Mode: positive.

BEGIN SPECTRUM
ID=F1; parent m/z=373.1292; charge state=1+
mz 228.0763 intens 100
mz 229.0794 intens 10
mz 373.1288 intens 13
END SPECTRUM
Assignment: [M+H]+ of C21H16N4O3; probably Alantrypinone, CC12NC(=O)C(CC13C(=O)Nc1ccccc13)n1c2nc2ccccc2c1=O or a near isomer. Retention 286 s.
Ranked candidates for C21H16N4O3 [M+H]+: Alantrypinone, CC12NC(=O)C(CC13C(=O)Nc1ccccc13)n1c2nc2ccccc2c1=O (0.20); none of these (0.80)
Peaks: 228.0763 C12H10N3O2+ (loss of C9H7NO); 373.1288 C21H17N4O3+ (precursor)

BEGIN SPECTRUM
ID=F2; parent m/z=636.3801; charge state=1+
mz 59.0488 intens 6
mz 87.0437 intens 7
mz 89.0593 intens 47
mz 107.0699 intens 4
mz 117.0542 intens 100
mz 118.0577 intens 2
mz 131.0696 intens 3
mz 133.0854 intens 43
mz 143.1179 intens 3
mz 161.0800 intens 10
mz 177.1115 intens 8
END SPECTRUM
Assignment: Likely COC(=O)COCCOCCOCCOCCOCCOCCOCCOCCOCCOCCOCCOCCO (C27H54O15, [M+NH4]+). Likely class: Carboxylic acids and derivatives. Retention 287 s.
Ranked candidates for C27H54O15 [M+NH4]+: COC(=O)COCCOCCOCCOCCOCCOCCOCCOCCOCCOCCOCCOCCO (0.74); O=C(O)CCOCCOCCOCCOCCOCCOCCOCCOCCOCCOCCOCCOCCO (0.06); none of these (0.20)
Peaks: 59.0488 C3H7O+; 87.0437 C4H7O2+; 89.0593 C4H9O2+ from *CCOCCO; 107.0699 C4H11O3+; 117.0542 C5H9O3+; 133.0854 C6H13O3+ from *CCOCCOCCO; 161.0800 C7H13O4+; 177.1115 C8H17O4+ from *CCOCCOCCOCCO

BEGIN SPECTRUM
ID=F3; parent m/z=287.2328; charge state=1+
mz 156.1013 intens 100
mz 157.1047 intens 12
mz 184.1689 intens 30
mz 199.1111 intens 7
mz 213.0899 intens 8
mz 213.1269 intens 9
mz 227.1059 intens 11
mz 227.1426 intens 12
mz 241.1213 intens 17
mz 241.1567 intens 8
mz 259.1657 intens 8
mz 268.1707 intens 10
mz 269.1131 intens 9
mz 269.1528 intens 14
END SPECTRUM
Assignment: Ion formula probably C15H31N2O3+. This scan alone may not settle the call. Retention 289 s.
Peaks: 156.1013 C8H14NO2+ (loss of C7H17NO); 184.1689 C11H22NO+ (loss of C4H9NO2)

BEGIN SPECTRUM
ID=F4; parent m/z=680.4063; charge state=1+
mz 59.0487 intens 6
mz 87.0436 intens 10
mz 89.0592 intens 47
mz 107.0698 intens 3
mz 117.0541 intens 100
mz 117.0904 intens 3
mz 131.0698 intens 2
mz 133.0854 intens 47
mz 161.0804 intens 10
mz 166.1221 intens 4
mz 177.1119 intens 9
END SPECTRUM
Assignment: [M+NH4]+ of C29H58O16; best candidate, uncertain: COC(=O)COCCOCCOCCOCCOCCOCCOCCOCCOCCOCCOCCOCCOCCO. Likely class: Carboxylic acids and derivatives. Retention 294 s.
Ranked candidates for C29H58O16 [M+NH4]+: COC(=O)COCCOCCOCCOCCOCCOCCOCCOCCOCCOCCOCCOCCOCCO (0.68); O=C(O)CCOCCOCCOCCOCCOCCOCCOCCOCCOCCOCCOCCOCCOCCO (0.03); none of these (0.29)
Peaks: 59.0487 C3H7O+; 87.0436 C4H7O2+; 89.0592 C4H9O2+; 117.0541 C5H9O3+; 133.0854 C6H13O3+; 161.0804 C7H13O4+; 177.1119 C8H17O4+

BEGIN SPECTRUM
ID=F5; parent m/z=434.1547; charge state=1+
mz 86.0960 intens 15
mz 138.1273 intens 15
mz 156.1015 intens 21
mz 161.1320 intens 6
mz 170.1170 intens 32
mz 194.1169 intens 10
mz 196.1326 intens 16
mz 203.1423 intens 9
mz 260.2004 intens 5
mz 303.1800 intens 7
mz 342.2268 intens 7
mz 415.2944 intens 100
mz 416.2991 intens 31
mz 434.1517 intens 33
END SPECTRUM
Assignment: Small ions: 170.1170 C9H16NO2+, 161.1320 C12H17+, 156.1015 C8H14NO2+, 138.1273 C9H16N+, 86.0960 C5H12N+. Retention 296 s.

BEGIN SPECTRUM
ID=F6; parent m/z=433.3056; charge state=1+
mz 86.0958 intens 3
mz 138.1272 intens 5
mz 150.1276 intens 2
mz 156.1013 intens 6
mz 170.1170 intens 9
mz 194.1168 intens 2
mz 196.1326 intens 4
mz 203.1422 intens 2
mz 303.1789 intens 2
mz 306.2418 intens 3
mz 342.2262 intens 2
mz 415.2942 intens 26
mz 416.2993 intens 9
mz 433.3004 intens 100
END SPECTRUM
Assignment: Neutral losses: H2O to 415.2942. Small ions: 170.1170 C9H16NO2+, 156.1013 C8H14NO2+, 150.1276 C10H16N+, 138.1272 C9H16N+, 86.0958 C5H12N+. Retention 297 s.

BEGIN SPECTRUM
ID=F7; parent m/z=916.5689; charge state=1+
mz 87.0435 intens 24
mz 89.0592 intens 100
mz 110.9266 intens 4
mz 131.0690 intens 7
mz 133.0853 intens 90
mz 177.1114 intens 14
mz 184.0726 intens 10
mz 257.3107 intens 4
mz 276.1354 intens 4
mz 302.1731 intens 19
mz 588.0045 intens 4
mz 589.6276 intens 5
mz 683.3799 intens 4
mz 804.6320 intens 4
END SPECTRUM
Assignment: Likely OCCOCCOCCOCCOCCOCCOCCOCCOCCOCCOCCOCCOCCOCCOCCOCCOCCOCCOCCOCCO (C40H82O21, [M+NH4]+). Likely class: Organooxygen compounds. Retention 298 s.
Ranked candidates for C40H82O21 [M+NH4]+: OCCOCCOCCOCCOCCOCCOCCOCCOCCOCCOCCOCCOCCOCCOCCOCCOCCOCCOCCOCCO (0.74); none of these (0.26)
Peaks: 87.0435 C4H7O2+; 89.0592 C4H9O2+ from *CCOCCO; 131.0690 C6H11O3+; 133.0853 C6H13O3+ from *CCOCCOCCO; 177.1114 C8H17O4+ from *CCOCCOCCOCCO; 302.1731 C18H24NO3+

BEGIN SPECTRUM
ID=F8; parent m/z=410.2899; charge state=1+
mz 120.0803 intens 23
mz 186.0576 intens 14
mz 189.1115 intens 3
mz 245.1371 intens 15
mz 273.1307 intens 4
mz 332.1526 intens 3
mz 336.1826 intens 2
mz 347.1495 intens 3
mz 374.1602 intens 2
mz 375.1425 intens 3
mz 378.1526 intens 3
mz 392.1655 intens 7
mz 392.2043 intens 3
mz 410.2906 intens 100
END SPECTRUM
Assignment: Ion formula probably C23H40NO5+. Retention 299 s.

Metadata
Source given for the study: environmental samples
Mass spectrometer: LTQ Orbitrap Elite
Material: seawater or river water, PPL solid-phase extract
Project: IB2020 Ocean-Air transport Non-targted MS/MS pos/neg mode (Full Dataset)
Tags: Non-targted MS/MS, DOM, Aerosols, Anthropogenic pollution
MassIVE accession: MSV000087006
